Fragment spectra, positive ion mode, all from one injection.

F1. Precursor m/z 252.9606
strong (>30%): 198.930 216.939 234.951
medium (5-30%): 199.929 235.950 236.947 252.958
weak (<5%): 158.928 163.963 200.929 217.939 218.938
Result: Likely inorganic or metal-containing ion. Confidence 0.80. RT = 146 s

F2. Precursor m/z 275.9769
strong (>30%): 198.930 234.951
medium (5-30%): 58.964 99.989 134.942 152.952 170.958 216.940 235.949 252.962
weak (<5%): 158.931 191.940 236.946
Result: Likely inorganic or metal-containing ion. Confidence 0.80. RT = 265 s

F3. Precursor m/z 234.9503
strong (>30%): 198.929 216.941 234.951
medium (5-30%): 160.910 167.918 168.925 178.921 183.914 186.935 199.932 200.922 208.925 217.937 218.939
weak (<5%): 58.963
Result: Likely inorganic or metal-containing ion. Confidence 0.80. RT = 127 s

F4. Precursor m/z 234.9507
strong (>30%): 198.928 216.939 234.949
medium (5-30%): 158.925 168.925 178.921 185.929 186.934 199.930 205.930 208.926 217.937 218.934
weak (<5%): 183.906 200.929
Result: Likely inorganic or metal-containing ion. Confidence 0.80. RT = 159 s

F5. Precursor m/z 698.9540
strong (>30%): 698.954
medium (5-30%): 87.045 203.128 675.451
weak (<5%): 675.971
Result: Likely siloxane background ion. This scan alone may not settle the call. Confidence 0.93. RT = 587 s

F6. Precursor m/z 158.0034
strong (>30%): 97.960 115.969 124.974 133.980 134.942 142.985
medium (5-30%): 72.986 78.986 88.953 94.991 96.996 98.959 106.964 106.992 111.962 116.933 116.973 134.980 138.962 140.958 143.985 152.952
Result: Likely inorganic or metal-containing ion. Confidence 0.80. RT = 133 s

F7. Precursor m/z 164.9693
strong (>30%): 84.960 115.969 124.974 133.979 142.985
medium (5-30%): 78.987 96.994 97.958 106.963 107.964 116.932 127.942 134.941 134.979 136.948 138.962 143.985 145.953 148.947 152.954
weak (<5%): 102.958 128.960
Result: Likely inorganic or metal-containing ion. Confidence 0.80. RT = 115 s

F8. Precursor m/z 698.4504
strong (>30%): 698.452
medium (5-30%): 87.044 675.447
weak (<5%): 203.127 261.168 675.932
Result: Likely siloxane background ion. This scan alone may not settle the call. Confidence 0.93. RT = 585 s

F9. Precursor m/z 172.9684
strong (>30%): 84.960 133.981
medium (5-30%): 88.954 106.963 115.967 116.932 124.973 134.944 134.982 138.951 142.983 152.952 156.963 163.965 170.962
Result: Likely inorganic or metal-containing ion. Confidence 0.80. RT = 160 s

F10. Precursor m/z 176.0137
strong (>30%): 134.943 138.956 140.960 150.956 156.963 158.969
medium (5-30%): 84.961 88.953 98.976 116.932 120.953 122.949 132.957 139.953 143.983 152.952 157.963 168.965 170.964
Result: Likely inorganic or metal-containing ion. Confidence 0.80. RT = 104 s

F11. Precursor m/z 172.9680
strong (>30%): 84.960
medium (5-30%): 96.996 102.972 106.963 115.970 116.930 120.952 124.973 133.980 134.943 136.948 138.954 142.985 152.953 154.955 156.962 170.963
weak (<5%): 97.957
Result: Likely inorganic or metal-containing ion. Confidence 0.80. RT = 127 s

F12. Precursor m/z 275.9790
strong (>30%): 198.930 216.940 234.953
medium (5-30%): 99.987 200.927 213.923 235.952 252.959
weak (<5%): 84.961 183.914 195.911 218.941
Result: Likely inorganic or metal-containing ion. Confidence 0.80. RT = 192 s

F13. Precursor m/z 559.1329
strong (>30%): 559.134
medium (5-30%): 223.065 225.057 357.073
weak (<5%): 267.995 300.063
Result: Likely siloxane background ion. This scan alone may not settle the call. Confidence 0.93. RT = 527 s

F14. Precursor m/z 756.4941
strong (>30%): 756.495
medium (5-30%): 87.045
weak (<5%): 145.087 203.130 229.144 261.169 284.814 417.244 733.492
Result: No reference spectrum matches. No formula scored well. RT = 603 s

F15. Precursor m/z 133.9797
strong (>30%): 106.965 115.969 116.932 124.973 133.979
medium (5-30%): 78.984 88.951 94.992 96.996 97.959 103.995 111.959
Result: Likely inorganic or metal-containing ion. Confidence 0.80. RT = 126 s

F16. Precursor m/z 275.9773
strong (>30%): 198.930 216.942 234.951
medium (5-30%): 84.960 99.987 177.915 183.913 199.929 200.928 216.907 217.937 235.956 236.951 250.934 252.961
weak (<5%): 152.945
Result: Likely inorganic or metal-containing ion. Confidence 0.80. RT = 232 s

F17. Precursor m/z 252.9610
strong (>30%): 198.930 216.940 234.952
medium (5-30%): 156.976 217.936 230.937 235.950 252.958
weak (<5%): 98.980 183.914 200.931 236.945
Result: Likely inorganic or metal-containing ion. Confidence 0.80. RT = 179 s

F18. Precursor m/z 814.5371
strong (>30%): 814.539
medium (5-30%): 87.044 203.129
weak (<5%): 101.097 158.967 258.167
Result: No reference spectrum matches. No formula scored well. RT = 623 s

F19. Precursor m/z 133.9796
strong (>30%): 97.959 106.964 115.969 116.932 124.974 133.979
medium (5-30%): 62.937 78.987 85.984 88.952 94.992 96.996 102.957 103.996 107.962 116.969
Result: Likely inorganic or metal-containing ion. Confidence 0.80. RT = 157 s

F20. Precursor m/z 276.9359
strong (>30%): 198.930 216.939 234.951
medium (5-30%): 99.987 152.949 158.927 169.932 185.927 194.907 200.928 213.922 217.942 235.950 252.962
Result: Likely inorganic or metal-containing ion. Confidence 0.80. RT = 194 s

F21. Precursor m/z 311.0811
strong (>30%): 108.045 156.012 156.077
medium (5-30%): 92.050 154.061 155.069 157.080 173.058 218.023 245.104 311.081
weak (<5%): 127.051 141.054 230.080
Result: Likely Sulfadimethoxine, COc1cc(NS(=O)(=O)c2ccc(N)cc2)nc(OC)n1 (C12H14N4O4S, [M+H]+). Confidence 0.79. RT = 272 s.
Annotated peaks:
  92.050: C6H6N+ from *c1ccc(N)cc1
  108.045: C6H6NO+
  127.051: C5H7N2O2+
  154.061: C6H8N3O2+ from *Nc1cc(OC)nc(OC)n1
  156.012: C6H6NO2S+ from *S(=O)(=O)c1ccc(N)cc1
  156.077: C6H10N3O2+ from *Nc1cc(OC)nc(OC)n1
  218.023: C6H8N3O4S+ from *S(=O)(=O)Nc1cc(OC)nc(OC)n1
  245.104: C12H13N4O2+ (H2O2S lost)
  311.081: C12H15N4O4S+ (precursor)
Possible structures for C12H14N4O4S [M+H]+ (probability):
  Sulfadimethoxine, COc1cc(NS(=O)(=O)c2ccc(N)cc2)nc(OC)n1: 0.79
  sulphamoprine, COc1cc(OC)nc(NS(=O)(=O)c2ccc(N)cc2)n1: 0.09
  Sulfadoxine, COc1ncnc(NS(=O)(=O)c2ccc(N)cc2)c1OC: 0.05
  other: 0.07

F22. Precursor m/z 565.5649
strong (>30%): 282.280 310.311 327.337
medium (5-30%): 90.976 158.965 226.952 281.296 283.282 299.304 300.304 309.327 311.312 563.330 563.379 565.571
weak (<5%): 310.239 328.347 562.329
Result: Likely N-[2-(hexadecanoylamino)ethyl]octadecanamide, CCCCCCCCCCCCCCCCCC(=O)NCCNC(=O)CCCCCCCCCCCCCCC or a close isomer (C36H72N2O2, [M+H]+). Confidence 0.72. RT = 629 s.
Annotated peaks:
  281.296: C18H37N2+
  282.280: C18H36NO+
  299.304: C18H39N2O+
  309.327: C20H41N2+
  310.311: C20H40NO+
  327.337: C20H43N2O+
  565.571: C36H73N2O2+ (precursor)
Possible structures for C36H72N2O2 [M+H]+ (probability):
  N-[2-(hexadecanoylamino)ethyl]octadecanamide, CCCCCCCCCCCCCCCCCC(=O)NCCNC(=O)CCCCCCCCCCCCCCC: 0.72
  other: 0.28

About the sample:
Source: Mus musculus
Mass spectrometer: maXis
Preparation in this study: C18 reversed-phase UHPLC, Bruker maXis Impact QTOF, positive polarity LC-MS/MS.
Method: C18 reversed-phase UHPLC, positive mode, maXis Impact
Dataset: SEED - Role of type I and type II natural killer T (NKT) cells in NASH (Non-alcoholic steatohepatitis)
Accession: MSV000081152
